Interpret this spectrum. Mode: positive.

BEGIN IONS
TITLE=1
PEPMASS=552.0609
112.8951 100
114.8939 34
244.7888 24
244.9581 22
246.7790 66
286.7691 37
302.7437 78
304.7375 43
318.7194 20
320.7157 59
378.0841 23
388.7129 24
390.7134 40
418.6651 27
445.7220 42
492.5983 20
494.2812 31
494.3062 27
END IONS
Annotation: Likely inorganic or metal-containing ion. Estimated probability 0.65. Retention 22 s.

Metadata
Organism or sample type: Homo sapiens
Time: baseline
Treatment: subcutaneous leptin
Material: serum
Method: positive mode QTOF
Clinical group: fatty liver disease (NAFLD)
Study: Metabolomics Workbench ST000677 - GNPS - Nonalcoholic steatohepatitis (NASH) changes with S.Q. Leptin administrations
